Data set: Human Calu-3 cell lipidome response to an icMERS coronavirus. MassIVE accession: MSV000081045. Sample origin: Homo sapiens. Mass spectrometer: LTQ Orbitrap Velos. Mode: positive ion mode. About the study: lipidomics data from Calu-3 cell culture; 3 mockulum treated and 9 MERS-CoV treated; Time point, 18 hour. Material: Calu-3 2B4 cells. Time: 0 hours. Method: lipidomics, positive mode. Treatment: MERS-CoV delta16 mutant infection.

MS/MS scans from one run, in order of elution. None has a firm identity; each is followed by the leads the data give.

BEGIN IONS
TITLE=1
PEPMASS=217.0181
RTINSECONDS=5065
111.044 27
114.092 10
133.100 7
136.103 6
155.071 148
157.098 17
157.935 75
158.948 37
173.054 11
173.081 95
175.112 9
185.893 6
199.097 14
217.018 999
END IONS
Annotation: Small ions: 111.044 C6H7O2+.

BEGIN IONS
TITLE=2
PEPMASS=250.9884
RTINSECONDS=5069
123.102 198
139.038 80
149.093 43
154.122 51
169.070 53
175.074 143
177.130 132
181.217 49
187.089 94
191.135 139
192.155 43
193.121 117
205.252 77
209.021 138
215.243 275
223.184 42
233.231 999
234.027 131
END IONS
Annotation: Reads as inorganic or metal-containing ion. This scan alone may not settle the call. Estimated probability 0.78.

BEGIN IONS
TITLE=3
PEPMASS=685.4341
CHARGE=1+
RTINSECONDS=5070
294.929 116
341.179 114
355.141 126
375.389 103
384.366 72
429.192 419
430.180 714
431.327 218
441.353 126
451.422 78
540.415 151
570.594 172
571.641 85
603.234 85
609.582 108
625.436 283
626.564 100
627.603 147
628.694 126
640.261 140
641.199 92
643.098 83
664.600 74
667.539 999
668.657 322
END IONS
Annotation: Best ion formula, uncertain: C42H63NaO4P+. This ion alone may not settle the call.

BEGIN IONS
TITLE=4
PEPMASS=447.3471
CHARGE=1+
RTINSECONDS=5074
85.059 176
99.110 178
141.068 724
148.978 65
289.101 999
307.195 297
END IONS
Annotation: Best ion formula, uncertain: C28H47O4+. This scan alone may not settle the call. Some main peaks are unassigned, so the spectrum may be mixed.

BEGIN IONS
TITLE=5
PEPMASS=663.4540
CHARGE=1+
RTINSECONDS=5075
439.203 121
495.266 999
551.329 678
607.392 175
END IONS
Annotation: Tentatively Tris(2,4-di-tert-butylphenyl)phosphate, CC(C)(C)c1ccc(OP(=O)(Oc2ccc(C(C)(C)C)cc2C(C)(C)C)Oc2ccc(C(C)(C)C)cc2C(C)(C)C)c(C(C)(C)C)c1 (C42H63O4P, [M+H]+). Likely class: Organic phosphoric acids and derivatives. Estimated probability 0.54.
Fragment ions: 607.392 = C38H56O4P+ loss of C4H8 | 551.329 = C34H48O4P+ | 495.266 = C30H40O4P+ | 439.203 = C26H32O4P+
Possible structures for C42H63O4P [M+H]+ (probability): 54% Tris(2,4-di-tert-butylphenyl)phosphate, CC(C)(C)c1ccc(OP(=O)(Oc2ccc(C(C)(C)C)cc2C(C)(C)C)Oc2ccc(C(C)(C)C)cc2C(C)(C)C)c(C(C)(C)C)c1 | 4% tris(3,5-ditert-butylphenyl) phosphate, CC(C)(C)c1cc(OP(=O)(Oc2cc(C(C)(C)C)cc(C(C)(C)C)c2)Oc2cc(C(C)(C)C)cc(C(C)(C)C)c2)cc(C(C)(C)C)c1 | 42% none of these

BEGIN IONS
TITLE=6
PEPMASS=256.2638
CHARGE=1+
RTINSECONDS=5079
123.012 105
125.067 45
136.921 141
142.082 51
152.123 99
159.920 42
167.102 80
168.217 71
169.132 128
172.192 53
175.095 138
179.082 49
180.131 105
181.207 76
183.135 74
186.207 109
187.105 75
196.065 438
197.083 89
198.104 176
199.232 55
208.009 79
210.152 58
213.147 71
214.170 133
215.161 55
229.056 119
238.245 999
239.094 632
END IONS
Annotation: Best ion formula, uncertain: C16H34NO+. This scan alone may not settle the call. Some main peaks are unassigned, so the spectrum may be mixed.

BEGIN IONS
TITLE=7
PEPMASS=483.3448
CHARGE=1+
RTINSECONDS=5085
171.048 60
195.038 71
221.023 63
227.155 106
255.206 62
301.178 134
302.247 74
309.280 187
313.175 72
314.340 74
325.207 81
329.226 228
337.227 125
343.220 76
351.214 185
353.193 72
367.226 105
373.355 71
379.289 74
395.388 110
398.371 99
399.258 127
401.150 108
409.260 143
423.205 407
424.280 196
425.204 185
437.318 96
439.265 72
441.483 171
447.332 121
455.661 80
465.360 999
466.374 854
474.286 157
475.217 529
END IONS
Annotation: Best ion formula, uncertain: C29H48NaO4+. This ion alone may not settle the call.

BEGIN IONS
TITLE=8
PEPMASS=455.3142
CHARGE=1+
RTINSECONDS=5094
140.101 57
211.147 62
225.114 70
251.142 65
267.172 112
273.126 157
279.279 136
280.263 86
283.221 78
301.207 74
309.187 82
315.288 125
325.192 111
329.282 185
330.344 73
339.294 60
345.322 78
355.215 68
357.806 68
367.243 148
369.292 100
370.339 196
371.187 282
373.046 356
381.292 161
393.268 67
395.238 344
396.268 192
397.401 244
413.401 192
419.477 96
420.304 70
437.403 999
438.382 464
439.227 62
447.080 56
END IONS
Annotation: Best ion formula, uncertain: C27H44NaO4+. This ion alone may not settle the call.

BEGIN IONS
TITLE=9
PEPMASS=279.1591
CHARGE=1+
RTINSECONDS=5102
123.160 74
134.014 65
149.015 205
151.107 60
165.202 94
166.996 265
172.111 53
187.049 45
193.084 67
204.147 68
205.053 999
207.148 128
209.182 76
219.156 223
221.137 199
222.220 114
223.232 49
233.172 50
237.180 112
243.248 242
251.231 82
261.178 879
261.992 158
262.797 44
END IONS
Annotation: The ion is C16H23O4+. This scan alone may not settle the call. Some main peaks are unassigned, so the spectrum may be mixed.

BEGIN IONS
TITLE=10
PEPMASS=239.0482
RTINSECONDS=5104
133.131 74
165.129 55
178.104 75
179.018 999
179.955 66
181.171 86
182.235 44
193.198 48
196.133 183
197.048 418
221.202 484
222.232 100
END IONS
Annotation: Best ion formula, uncertain: C10H11N2O3S+. This scan alone may not settle the call. Some main peaks are unassigned, so the spectrum may be mixed.

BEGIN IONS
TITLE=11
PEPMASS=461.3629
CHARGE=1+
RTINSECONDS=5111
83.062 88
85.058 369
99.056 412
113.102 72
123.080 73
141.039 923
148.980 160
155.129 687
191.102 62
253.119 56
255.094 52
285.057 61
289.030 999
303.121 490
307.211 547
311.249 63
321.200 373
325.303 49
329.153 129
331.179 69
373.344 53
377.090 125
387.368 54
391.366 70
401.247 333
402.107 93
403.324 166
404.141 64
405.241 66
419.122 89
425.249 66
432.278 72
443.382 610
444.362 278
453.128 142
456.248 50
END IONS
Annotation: Best ion formula, uncertain: C29H49O4+. This scan alone may not settle the call. Some main peaks are unassigned, so the spectrum may be mixed.

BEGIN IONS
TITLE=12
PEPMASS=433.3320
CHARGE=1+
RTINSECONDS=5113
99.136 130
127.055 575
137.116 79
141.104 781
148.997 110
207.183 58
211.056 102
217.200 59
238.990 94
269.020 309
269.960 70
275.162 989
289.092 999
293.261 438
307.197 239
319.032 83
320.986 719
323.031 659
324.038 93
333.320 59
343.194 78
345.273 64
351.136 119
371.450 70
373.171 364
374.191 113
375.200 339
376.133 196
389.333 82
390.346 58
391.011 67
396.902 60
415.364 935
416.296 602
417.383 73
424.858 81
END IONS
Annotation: Best ion formula, uncertain: C27H45O4+. This scan alone may not settle the call. Some main peaks are unassigned, so the spectrum may be mixed.

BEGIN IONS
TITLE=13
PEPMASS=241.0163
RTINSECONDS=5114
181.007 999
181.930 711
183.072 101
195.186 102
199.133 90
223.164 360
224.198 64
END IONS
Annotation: Reads as inorganic or metal-containing ion. This scan alone may not settle the call. Estimated probability 0.78.

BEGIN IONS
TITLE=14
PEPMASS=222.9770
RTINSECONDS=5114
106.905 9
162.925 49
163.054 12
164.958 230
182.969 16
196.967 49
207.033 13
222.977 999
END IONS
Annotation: Reads as inorganic or metal-containing ion. Estimated probability 0.80.

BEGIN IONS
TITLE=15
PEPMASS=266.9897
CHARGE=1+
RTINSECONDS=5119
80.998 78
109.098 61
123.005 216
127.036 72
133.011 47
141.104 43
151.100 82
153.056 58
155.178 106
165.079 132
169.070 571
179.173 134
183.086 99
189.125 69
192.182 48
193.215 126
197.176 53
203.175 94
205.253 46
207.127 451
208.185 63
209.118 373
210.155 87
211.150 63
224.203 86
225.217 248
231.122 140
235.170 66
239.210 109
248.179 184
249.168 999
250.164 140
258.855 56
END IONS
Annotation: Reads as inorganic or metal-containing ion. This scan alone may not settle the call. Estimated probability 0.78.
